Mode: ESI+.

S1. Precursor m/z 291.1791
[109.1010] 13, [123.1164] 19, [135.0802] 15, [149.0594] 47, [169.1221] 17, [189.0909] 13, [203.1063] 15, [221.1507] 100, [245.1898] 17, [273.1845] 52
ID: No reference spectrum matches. Formula: undetermined. Small ions: 169.1221 C10H17O2+, 135.0802 C9H11O+, 123.1164 C9H15+, 109.1010 C8H13+. Observed at 9.6 min.

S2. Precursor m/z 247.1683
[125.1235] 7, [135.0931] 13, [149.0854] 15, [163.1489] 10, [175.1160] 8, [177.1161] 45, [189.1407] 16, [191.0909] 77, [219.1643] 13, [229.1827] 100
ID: Ion formula C16H23O2+; adduct and structure open. A better scan would help confirm this. Much of the strong signal is not assigned to this ion. Observed at 9.6 min.

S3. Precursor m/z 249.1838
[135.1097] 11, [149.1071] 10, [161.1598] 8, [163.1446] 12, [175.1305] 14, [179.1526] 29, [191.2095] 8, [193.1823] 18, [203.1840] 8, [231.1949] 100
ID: Best ion formula, uncertain: C16H25O2+. A better scan would help confirm this. Much of the strong signal is not assigned to this ion. Observed at 9.6 min.

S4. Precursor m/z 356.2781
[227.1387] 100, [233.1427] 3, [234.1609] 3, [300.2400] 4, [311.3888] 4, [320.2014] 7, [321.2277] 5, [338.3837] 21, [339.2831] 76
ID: Ion formula C20H38NO4+; adduct and structure open. A better scan would help confirm this. Much of the strong signal is not assigned to this ion. Observed at 9.7 min.

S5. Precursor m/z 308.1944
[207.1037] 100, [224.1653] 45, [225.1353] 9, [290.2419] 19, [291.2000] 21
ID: C16H26N3O3+; most likely C16H25N3O3 as [M+H]+. No structure assigned. A better scan would help confirm this. Observed at 9.7 min.

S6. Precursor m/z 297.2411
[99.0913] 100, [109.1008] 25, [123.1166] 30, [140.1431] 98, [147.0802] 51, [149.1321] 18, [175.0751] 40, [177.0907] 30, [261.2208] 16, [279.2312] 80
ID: Ion formula C18H33O3+; adduct and structure open. Observed at 9.7 min.

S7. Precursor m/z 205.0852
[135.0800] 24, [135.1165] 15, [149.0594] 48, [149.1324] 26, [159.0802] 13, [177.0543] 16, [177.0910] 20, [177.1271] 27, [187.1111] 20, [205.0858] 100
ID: Assigned ions: 177.0910 C11H13O2+, 149.0594 C9H9O2+, 135.0800 C9H11O+. Best ion formula, uncertain: C12H13O3+. Observed at 9.8 min.

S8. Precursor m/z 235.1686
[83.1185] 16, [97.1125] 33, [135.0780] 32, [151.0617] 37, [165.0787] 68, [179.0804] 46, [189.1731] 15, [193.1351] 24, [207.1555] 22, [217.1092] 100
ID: Ion formula C15H23O2+; adduct and structure open. A better scan would help confirm this. Much of the strong signal is not assigned to this ion. Observed at 9.8 min.

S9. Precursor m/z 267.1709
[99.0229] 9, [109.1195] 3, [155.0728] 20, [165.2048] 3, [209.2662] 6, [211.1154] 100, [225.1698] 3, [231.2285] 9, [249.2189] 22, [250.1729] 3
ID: Best ion formula, uncertain: C12H28O4P+. A better scan would help confirm this. Much of the strong signal is not assigned to this ion. Observed at 9.8 min.

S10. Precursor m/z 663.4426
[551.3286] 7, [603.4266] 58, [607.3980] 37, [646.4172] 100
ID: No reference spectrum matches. Candidate ion formulas, none certain: C37H60N4NaO5+, score 0.32. Losses from the precursor: NH3 to 646.4172. Observed at 9.9 min.

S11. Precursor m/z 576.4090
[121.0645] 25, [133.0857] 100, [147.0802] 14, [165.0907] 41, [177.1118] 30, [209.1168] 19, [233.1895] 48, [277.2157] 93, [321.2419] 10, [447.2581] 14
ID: [M+NH4]+ of C30H54O9; best candidate, uncertain: Anapoe-X-114, CC(C)(C)CC(C)(C)c1ccc(OCCOCCOCCOCCOCCOCCOCCOCCO)cc1. Class: Benzene and substituted derivatives. Observed at 9.9 min.
Structure candidates for C30H54O9 [M+NH4]+, most likely first: Anapoe-X-114, CC(C)(C)CC(C)(C)c1ccc(OCCOCCOCCOCCOCCOCCOCCOCCO)cc1: 0.61 | none of these: 0.39

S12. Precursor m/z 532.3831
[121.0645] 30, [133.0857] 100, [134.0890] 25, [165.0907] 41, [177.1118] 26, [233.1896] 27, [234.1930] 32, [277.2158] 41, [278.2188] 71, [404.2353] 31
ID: Tentatively CC(C)(C)CC(C)(C)c1ccc(OCCOCCOCCOCCOCCOCCOCCO)cc1 or a related isomer (C28H50O8, [M+NH4]+). Class: Benzene and substituted derivatives. Observed at 9.9 min.
Structure candidates for C28H50O8 [M+NH4]+, most likely first: CC(C)(C)CC(C)(C)c1ccc(OCCOCCOCCOCCOCCOCCOCCO)cc1: 0.42 | CCCCCC(C)(C)c1ccc(OCCOCCOCCOCCOCCOCCOCCO)cc1: 0.03 | none of these: 0.55

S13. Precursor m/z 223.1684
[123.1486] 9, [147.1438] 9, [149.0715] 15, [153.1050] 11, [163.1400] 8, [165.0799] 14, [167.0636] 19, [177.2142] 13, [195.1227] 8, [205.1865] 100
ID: Ion formula C14H23O2+; adduct and structure open. A better scan would help confirm this. Observed at 9.9 min.

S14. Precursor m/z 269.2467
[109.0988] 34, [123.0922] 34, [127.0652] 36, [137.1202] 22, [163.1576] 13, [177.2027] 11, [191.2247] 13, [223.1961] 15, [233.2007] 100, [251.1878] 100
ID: Ion formula C17H33O2+; adduct and structure open. A better scan would help confirm this. Much of the strong signal is not assigned to this ion. Observed at 10.0 min.

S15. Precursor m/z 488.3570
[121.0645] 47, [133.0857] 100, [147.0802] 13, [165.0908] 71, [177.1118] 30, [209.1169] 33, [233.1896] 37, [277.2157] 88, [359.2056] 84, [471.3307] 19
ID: [M+NH4]+ of C26H46O7, probably CC(C)(C)CC(C)(C)c1ccc(OCCOCCOCCOCCOCCOCCO)cc1. Class: Benzene and substituted derivatives. Observed at 10.0 min.
Structure candidates for C26H46O7 [M+NH4]+, most likely first: CC(C)(C)CC(C)(C)c1ccc(OCCOCCOCCOCCOCCOCCO)cc1: 0.73 | none of these: 0.27

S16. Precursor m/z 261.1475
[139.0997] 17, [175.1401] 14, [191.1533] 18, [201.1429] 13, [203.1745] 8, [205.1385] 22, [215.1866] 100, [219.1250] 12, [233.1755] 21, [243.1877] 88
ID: Ion formula C16H21O3+; adduct and structure open. A better scan would help confirm this. Much of the strong signal is not assigned to this ion. Observed at 10.0 min.

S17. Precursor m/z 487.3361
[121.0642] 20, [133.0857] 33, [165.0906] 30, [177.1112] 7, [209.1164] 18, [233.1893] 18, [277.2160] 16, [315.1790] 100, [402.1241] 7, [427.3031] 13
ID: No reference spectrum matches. Formula: undetermined. Small ions: 133.0857 C6H13O3+, 121.0642 C8H9O+. Possible markers: 133.0857 (polyethylene glycol unit). Observed at 10.1 min.

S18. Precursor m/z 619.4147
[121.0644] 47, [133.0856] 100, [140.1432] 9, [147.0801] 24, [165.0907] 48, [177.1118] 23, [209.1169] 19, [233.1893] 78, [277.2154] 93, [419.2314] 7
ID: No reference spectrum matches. Candidate ion formulas, none certain: C31H59N2O10+, score 0.38. Small ions: 140.1432 C9H18N+, 133.0856 C6H13O3+, 121.0644 C8H9O+. Possible markers: 133.0856 (polyethylene glycol unit). Observed at 10.2 min.

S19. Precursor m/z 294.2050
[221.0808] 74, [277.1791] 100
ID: Best ion formula, uncertain: C17H28NO3+. Observed at 10.2 min.

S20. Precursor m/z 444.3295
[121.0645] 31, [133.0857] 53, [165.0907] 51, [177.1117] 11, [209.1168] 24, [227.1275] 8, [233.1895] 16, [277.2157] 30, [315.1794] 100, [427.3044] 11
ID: [M+NH4]+ of C24H42O6, probably CC(C)(C)CC(C)(C)c1ccc(OCCOCCOCCOCCOCCO)cc1. Class: Benzene and substituted derivatives. Observed at 10.2 min.
Structure candidates for C24H42O6 [M+NH4]+, most likely first: CC(C)(C)CC(C)(C)c1ccc(OCCOCCOCCOCCOCCO)cc1: 0.71 | CCCCCC(C)(C)c1ccc(OCCOCCOCCOCCOCCO)cc1: 0.04 | none of these: 0.25

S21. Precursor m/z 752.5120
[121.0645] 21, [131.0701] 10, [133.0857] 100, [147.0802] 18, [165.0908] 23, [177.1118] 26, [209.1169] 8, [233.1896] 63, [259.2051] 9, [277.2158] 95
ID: Fragments: 277.2158 C18H29O2+, 133.0857 C6H13O3+. Tentatively CC(C)(C)CC(C)(C)c1ccc(OCCOCCOCCOCCOCCOCCOCCOCCOCCOCCOCCOCCO)cc1 or a related isomer (C38H70O13, [M+NH4]+). Observed at 10.2 min.
Structure candidates for C38H70O13 [M+NH4]+, most likely first: CC(C)(C)CC(C)(C)c1ccc(OCCOCCOCCOCCOCCOCCOCCOCCOCCOCCOCCOCCO)cc1: 0.25 | CCCCCCCCc1ccc(OCCOCCOCCOCCOCCOCCOCCOCCOCCOCCOCCOCCO)cc1: 0.17 | none of these: 0.58

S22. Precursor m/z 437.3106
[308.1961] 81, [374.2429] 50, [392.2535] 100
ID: Assigned ions: 392.2535 C21H34N3O4+, 374.2429 C21H32N3O3+, 308.1961 C16H26N3O3+. Best ion formula, uncertain: C23H41N4O4+. Observed at 10.3 min.

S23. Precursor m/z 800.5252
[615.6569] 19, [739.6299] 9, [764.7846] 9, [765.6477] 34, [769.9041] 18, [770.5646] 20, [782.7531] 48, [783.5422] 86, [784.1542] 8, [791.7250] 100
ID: Best ion formula, uncertain: C42H70N7O8+. This ion alone may not settle the call. Much of the strong signal is not assigned to this ion. Observed at 10.3 min.

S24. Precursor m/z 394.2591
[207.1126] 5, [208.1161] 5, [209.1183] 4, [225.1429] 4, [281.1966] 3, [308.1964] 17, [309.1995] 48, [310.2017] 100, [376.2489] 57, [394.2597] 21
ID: Best ion formula, uncertain: C19H40NO5S+. A better scan would help confirm this. Observed at 10.3 min.

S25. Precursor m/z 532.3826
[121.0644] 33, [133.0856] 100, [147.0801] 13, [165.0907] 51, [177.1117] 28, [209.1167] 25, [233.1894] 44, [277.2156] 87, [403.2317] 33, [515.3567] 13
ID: [M+NH4]+ of C28H50O8, probably CC(C)(C)CC(C)(C)c1ccc(OCCOCCOCCOCCOCCOCCOCCO)cc1. Class: Benzene and substituted derivatives. Observed at 10.4 min.
Structure candidates for C28H50O8 [M+NH4]+, most likely first: CC(C)(C)CC(C)(C)c1ccc(OCCOCCOCCOCCOCCOCCOCCO)cc1: 0.74 | none of these: 0.26

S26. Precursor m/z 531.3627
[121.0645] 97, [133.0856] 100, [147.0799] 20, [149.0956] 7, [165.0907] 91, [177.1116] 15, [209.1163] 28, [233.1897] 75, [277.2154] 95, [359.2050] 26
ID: Best ion formula, uncertain: C27H51N2O8+. Observed at 10.5 min.
Structure candidates for C27H47NO8 [M+NH4]+, most likely first: CC(C)(C)CC(C)(C)c1ccc(OCCOCCOCCOCCOCCOCCOC(N)=O)cc1 (in silico): 0.20 | none of these: 0.80

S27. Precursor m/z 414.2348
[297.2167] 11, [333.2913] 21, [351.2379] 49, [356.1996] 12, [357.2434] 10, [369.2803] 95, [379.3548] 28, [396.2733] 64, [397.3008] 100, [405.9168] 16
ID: Ion formula C21H33N3NaO4+; adduct and structure open. This ion alone may not settle the call. Observed at 10.5 min.

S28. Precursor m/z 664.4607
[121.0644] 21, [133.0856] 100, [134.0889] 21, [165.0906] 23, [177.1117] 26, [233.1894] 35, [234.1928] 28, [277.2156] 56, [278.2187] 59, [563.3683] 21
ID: Tentatively Oxtoxynol-10, CC(C)(C)CC(C)(C)c1ccc(OCCOCCOCCOCCOCCOCCOCCOCCOCCOCCO)cc1 or a related isomer (C34H62O11, [M+NH4]+). Class: Benzene and substituted derivatives. Observed at 10.5 min.
Structure candidates for C34H62O11 [M+NH4]+, most likely first: Oxtoxynol-10, CC(C)(C)CC(C)(C)c1ccc(OCCOCCOCCOCCOCCOCCOCCOCCOCCOCCO)cc1: 0.36 | CCCCCCCCc1ccc(OCCOCCOCCOCCOCCOCCOCCOCCOCCOCCO)cc1: 0.08 | CCCCCC(C)(C)c1ccc(OCCOCCOCCOCCOCCOCCOCCOCCOCCOCCO)cc1: 0.05 | none of these: 0.51

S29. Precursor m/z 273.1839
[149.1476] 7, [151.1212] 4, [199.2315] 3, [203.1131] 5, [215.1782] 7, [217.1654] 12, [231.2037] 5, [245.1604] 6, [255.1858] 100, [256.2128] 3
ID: Ion formula C18H25O2+; adduct and structure open. A better scan would help confirm this. Much of the strong signal is not assigned to this ion. Observed at 10.6 min.

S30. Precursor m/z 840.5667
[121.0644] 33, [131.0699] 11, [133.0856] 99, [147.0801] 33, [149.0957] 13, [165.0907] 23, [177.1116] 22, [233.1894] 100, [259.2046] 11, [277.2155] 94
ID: C42H82NO15+; most likely C42H78O15 as [M+NH4]+. No structure assigned. Observed at 10.6 min.
Structure candidates for C42H78O15 [M+NH4]+, most likely first: Triton X-100.14, CC(C)(C)CC(C)(C)c1ccc(OCCOCCOCCOCCOCCOCCOCCOCCOCCOCCOCCOCCOCCOCCO)cc1: 0.45 | CCCCCCCCc1ccc(OCCOCCOCCOCCOCCOCCOCCOCCOCCOCCOCCOCCOCCOCCO)cc1: 0.15 | none of these: 0.40

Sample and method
Species: Homo sapiens
Acquired on: LTQ Orbitrap Velos
Sample: treatment: icMERS-CoV infection; material: primary human microvascular endothelial cells; time: 0 h; extract: MPLEx chloroform phase (lipids); method: lipidomics, positive mode, HSS T3 column, LTQ Orbitrap Velos
Dataset: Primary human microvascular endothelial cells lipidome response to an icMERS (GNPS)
